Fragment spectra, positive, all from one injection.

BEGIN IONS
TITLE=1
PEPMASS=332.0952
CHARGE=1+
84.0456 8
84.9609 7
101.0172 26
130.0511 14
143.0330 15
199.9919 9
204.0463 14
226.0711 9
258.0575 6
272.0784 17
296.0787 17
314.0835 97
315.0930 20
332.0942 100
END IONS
Tentatively N-acetylneuraminate, CC(=O)NC1C(O)CC(O)(C(=O)O)OC1C(O)C(O)CO (C11H19NO9, [M+Na]+). Estimated probability 0.57. Eluted at 0.4 min.
Chance of each structure for C11H19NO9 [M+Na]+: N-acetylneuraminate, CC(=O)NC1C(O)CC(O)(C(=O)O)OC1C(O)C(O)CO (0.57); Aceneuramic acid, CC(=O)NC(C(O)CC(=O)C(=O)O)C(O)C(O)C(O)CO (0.17); O=CCNC(C(O)CC(=O)C(=O)O)C(O)C(O)C(O)CO (0.03); CC(=O)NC1CC(O)(C(=O)O)OC(C(O)C(O)CO)C1O (0.03); something else (0.20)
Peak formulas, by exact mass: 84.0456: C4H6NO+; 130.0511: C5H8NO3+; 258.0575: C8H13NNaO7+ (C3H6O2 lost); 272.0784: C11H14NO7+ (H5NaO2 lost); 314.0835: C11H17NNaO8+ (H2O lost); 332.0942: C11H19NNaO9+ precursor

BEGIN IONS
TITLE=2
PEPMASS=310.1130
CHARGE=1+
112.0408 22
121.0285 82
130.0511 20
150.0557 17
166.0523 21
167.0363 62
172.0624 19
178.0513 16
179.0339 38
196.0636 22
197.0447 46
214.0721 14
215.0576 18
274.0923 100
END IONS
Tentatively N-acetylneuraminate, CC(=O)NC1C(O)CC(O)(C(=O)O)OC1C(O)C(O)CO (C11H19NO9, [M+H]+). Class: Organooxygen compounds. Estimated probability 0.55. Eluted at 0.4 min.
Chance of each structure for C11H19NO9 [M+H]+: N-acetylneuraminate, CC(=O)NC1C(O)CC(O)(C(=O)O)OC1C(O)C(O)CO (0.55); Aceneuramic acid, CC(=O)NC(C(O)CC(=O)C(=O)O)C(O)C(O)C(O)CO (0.06); CC(=O)NC1C(O)CC(O)(C(=O)O)OC(CO)C(O)C1O (0.05); something else (0.34)
Peak formulas, by exact mass: 112.0408: C5H6NO2+; 121.0285: C7H5O2+; 130.0511: C5H8NO3+; 150.0557: C8H8NO2+; 172.0624: C7H10NO4+; 178.0513: C9H8NO3+; 179.0339: C9H7O4+; 197.0447: C9H9O5+; 214.0721: C9H12NO5+ (C2H8O4 lost); 215.0576: C9H11O6+ (C2H9NO3 lost); 274.0923: C11H16NO7+ (2 H2O lost)

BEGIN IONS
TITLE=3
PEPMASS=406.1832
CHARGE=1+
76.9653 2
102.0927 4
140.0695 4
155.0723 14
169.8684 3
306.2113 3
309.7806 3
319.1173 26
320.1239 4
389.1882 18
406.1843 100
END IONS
Tentative formulas, best first: C21H28NO7+ (score 0.10, explains 74%). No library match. Eluted at 2.2 min.

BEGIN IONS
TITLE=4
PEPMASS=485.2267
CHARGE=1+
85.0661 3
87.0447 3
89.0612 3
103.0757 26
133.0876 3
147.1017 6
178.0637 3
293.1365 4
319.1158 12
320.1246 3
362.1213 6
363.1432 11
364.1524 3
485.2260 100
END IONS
Ion C25H30N6NaO3+, likely [M+Na]+ of C25H30N6O3; structure open. This scan alone may not settle the call. Estimated probability 0.70. Eluted at 3.1 min.
Peak formulas, by exact mass: 85.0661: C5H9O+; 87.0447: C4H7O2+; 103.0757: C5H11O2+; 147.1017: C7H15O3+; 178.0637: C11H9NNa+; 320.1246: C18H19NNaO3+; 362.1213: C17H17N5NaO3+; 364.1524: C21H19N5Na+; 485.2260: C25H30N6NaO3+ precursor

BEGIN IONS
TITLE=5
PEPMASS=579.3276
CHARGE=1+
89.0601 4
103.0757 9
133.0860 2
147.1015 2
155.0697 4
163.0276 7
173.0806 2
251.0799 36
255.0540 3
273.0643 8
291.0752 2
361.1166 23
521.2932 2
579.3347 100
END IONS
Best ion formula, uncertain: C26H52NaO12+. Eluted at 4.0 min.

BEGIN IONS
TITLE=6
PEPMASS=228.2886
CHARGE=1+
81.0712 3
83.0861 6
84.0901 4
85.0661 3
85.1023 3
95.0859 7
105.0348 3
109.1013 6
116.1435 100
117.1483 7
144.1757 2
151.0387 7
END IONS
Formula: undetermined. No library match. Eluted at 5.7 min.

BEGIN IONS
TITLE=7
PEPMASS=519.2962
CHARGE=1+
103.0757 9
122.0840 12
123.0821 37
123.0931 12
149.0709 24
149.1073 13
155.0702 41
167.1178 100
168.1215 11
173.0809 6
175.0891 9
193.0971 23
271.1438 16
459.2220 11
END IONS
Low-mass fragments fit 123.0931 C7H11N2+, 123.0821 C8H11O+. Formula: undetermined. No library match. Eluted at 5.8 min.

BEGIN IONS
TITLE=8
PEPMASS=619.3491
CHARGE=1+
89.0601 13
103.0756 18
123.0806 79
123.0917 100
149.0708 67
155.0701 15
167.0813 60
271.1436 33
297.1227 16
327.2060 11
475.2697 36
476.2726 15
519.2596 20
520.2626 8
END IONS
Low-mass fragments fit 89.0601 C4H9O2+. Formula: undetermined. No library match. Eluted at 6.3 min.

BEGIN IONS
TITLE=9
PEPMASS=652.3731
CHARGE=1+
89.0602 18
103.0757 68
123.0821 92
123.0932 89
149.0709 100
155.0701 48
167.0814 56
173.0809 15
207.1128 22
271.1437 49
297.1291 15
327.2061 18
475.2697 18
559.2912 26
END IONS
Low-mass fragments fit 123.0932 C7H11N2+, 123.0821 C8H11O+, 89.0602 C4H9O2+. Possible markers: 89.0602 (polyethylene glycol unit). Formula: undetermined. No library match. Eluted at 6.4 min.

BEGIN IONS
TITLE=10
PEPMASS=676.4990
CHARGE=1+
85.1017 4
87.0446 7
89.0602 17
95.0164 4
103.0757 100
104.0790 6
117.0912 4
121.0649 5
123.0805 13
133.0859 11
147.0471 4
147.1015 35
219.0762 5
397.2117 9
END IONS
Low-mass fragments fit 89.0602 C4H9O2+, 87.0446 C4H7O2+. Possible markers: 89.0602 (polyethylene glycol unit). Formula: undetermined. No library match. Eluted at 8.5 min.

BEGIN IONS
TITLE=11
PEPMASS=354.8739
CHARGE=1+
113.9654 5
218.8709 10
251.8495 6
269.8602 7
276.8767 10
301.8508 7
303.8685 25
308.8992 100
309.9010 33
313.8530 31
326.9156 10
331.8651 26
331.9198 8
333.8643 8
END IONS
Likely inorganic or metal-containing ion. Estimated probability 0.80. Eluted at 11.3 min.

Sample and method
Source: Homo sapiens
MS platform: Q Exactive
Preparation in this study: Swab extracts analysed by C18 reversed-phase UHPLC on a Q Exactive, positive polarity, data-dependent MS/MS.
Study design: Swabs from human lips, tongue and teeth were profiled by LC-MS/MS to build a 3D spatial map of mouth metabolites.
Method: C18 RP-UHPLC, Q Exactive, positive mode
Material: mouth swab
Project: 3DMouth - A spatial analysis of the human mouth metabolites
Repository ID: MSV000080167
